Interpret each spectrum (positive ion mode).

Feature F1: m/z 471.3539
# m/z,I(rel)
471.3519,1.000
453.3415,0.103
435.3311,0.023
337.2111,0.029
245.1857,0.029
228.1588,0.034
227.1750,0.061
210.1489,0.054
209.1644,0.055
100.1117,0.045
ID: [M+H]+ of C24H46N4O5; best candidate, uncertain: NCCCCCCNC(=O)CCCCC(=O)NCCCCCCNC(=O)CCCCC(=O)O. Class: Fatty Acyls. Retention time: 3.8 min.
Chance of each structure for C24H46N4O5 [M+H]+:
  NCCCCCCNC(=O)CCCCC(=O)NCCCCCCNC(=O)CCCCC(=O)O: 58%
  other: 42%
Assigned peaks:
  100.1117 C6H14N+
  209.1644 C12H21N2O+
  210.1489 C12H20NO2+
  227.1750 C12H23N2O2+
  228.1588 C12H22NO3+
  245.1857 C12H25N2O3+
  435.3311 C24H43N4O3+ (2 H2O lost)
  453.3415 C24H45N4O4+ (H2O lost)
  471.3519 C24H47N4O5+ (precursor)

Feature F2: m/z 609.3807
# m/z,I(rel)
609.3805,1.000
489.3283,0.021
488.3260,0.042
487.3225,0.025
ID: Composition C28H58NaO12+; not identified further. This ion alone may not settle the call. Retention time: 6.2 min.

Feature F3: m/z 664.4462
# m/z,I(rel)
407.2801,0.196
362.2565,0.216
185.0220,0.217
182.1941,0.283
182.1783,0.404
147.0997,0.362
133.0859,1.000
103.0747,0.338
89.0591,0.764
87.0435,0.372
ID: Composition C30H66NO14+; not identified further. This scan alone may not settle the call. Retention time: 5.5 min.

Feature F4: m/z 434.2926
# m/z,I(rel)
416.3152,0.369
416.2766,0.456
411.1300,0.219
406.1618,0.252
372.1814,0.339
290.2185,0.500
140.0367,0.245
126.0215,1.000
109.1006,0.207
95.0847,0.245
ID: Composition C22H44NO5S+; not identified further. Retention time: 8.2 min.

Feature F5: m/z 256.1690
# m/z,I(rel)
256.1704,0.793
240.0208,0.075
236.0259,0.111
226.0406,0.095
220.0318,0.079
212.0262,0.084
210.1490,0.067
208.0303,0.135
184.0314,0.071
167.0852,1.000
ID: By mass alone: 167.0852 C13H11+. Ranked ion formulas (unconfirmed): C17H22NO+, score 0.15. Retention time: 6.9 min.

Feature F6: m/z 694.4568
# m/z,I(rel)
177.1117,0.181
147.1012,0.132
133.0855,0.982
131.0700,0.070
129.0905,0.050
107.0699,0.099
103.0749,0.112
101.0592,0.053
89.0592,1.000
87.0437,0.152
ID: Ion C31H68NO15+, likely [M+NH4]+ of C31H64O15; structure open. Class: Organooxygen compounds. Retention time: 5.2 min.
Assigned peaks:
  87.0437 C4H7O2+
  89.0592 C4H9O2+
  101.0592 C5H9O2+
  103.0749 C5H11O2+
  107.0699 C4H11O3+
  129.0905 C7H13O2+
  131.0700 C6H11O3+
  147.1012 C7H15O3+
  177.1117 C8H17O4+

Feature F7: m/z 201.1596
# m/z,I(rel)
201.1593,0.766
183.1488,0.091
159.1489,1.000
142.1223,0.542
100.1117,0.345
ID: [M+H]+ of C10H20N2O2; best candidate, uncertain: N,n'-diacetyl-1,6-diaminohexane, CC(=O)NCCCCCCNC(C)=O. Retention time: 2.7 min.
Chance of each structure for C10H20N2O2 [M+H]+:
  N,n'-diacetyl-1,6-diaminohexane, CC(=O)NCCCCCCNC(C)=O: 61%
  other: 39%
Assigned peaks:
  100.1117 C6H14N+
  142.1223 C8H16NO+ (C2H5NO lost)
  159.1489 C8H19N2O+ (C2H2O lost)
  183.1488 C10H19N2O+ (H2O lost)
  201.1593 C10H21N2O2+ (precursor)

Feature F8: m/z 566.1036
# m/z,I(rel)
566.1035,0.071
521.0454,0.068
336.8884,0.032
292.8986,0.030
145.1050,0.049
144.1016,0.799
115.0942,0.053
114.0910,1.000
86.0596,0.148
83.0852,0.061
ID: By mass alone: 144.1016 C7H14NO2+, 114.0910 C6H12NO+, 86.0596 C4H8NO+, 83.0852 C6H11+. Retention time: 6.6 min.

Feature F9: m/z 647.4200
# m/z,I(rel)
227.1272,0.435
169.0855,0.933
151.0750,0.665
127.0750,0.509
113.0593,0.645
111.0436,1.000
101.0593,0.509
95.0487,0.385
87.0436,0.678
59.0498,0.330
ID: Ranked ion formulas (unconfirmed): C30H63O14+, score 0.80. If right, neutral C30H62O14, [M+H]+. If C30H63O14+: assigned ions: 227.1272 C12H19O4+, 169.0855 C9H13O3+, 151.0750 C9H11O2+, 127.0750 C7H11O2+, 113.0593 C6H9O2+, 111.0436 C6H7O2+, 101.0593 C5H9O2+, 95.0487 C6H7O+, 87.0436 C4H7O2+, 59.0498 C3H7O+. Retention time: 5.2 min.

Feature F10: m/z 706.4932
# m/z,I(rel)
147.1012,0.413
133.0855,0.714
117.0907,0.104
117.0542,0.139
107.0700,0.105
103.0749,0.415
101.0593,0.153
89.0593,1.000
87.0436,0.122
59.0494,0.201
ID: Tentative composition C33H72NO14+. Retention time: 6.8 min.
Chance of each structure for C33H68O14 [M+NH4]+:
  CCCCCCOCCOCCOCCOCCOCCOCCOCCOCCOCCOCCOCCOCCOCCOC (in silico): 12%
  other: 88%
Assigned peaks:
  59.0494 C3H7O+
  87.0436 C4H7O2+
  89.0593 C4H9O2+
  101.0593 C5H9O2+
  103.0749 C5H11O2+
  107.0700 C4H11O3+
  117.0542 C5H9O3+
  117.0907 C6H13O2+
  147.1012 C7H15O3+

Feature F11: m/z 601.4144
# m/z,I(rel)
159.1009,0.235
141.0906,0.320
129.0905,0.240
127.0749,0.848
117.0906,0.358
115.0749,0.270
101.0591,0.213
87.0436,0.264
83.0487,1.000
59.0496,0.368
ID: Ion C29H61O12+, likely [M+H]+ of C29H60O12; structure open. Retention time: 6.9 min.
Assigned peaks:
  59.0496 C3H7O+
  83.0487 C5H7O+
  87.0436 C4H7O2+
  101.0591 C5H9O2+
  115.0749 C6H11O2+
  117.0906 C6H13O2+
  127.0749 C7H11O2+
  129.0905 C7H13O2+
  141.0906 C8H13O2+
  159.1009 C8H15O3+

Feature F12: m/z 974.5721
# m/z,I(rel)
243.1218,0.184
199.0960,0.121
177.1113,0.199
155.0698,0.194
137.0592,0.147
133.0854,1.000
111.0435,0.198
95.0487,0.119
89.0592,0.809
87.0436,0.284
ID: By mass alone: 155.0698 C8H11O3+, 137.0592 C8H9O2+, 111.0435 C6H7O2+, 95.0487 C6H7O+, 89.0592 C4H9O2+, 87.0436 C4H7O2+. Possible markers: 89.0592 (polyethylene glycol unit). Retention time: 4.5 min.

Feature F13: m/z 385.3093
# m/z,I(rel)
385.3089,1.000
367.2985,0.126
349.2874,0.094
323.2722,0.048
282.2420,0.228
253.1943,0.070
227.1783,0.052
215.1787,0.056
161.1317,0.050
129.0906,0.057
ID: Tentative composition C26H41O2+. Retention time: 7.5 min.
Assigned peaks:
  129.0906 C7H13O2+
  161.1317 C12H17+
  215.1787 C16H23+
  227.1783 C17H23+
  253.1943 C19H25+
  323.2722 C24H35+ (C2H6O2 lost)
  349.2874 C26H37+ (2 H2O lost)
  367.2985 C26H39O+ (H2O lost)
  385.3089 C26H41O2+ (precursor)

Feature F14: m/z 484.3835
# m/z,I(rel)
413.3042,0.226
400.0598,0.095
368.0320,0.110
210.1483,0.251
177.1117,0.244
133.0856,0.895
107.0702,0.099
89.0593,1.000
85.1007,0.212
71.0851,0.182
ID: Tentative composition C24H54NO8+. Class: Organooxygen compounds. Retention time: 8.2 min.
Assigned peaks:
  71.0851 C5H11+
  85.1007 C6H13+
  89.0593 C4H9O2+
  107.0702 C4H11O3+
  177.1117 C8H17O4+
  210.1483 C12H20NO2+

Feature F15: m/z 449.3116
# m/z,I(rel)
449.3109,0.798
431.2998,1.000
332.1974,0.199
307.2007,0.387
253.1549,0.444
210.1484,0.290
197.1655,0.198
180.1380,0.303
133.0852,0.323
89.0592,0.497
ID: Ion C24H41N4O4+, likely [M+H]+ of C24H40N4O4; structure open. Retention time: 4.8 min.
Assigned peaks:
  180.1380 C11H18NO+
  210.1484 C12H20NO2+
  307.2007 C17H27N2O3+
  431.2998 C24H39N4O3+ (H2O lost)
  449.3109 C24H41N4O4+ (precursor)

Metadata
Source given for the study: environmental samples
Instrument: LTQ Orbitrap Elite
Sample: setting: coastal air; material: aerosol; latitude and longitude as deposited: 32.58 N, 117.13 W; site: Imperial Beach; method: LC-MS/MS positive mode, LTQ Orbitrap Elite
Study: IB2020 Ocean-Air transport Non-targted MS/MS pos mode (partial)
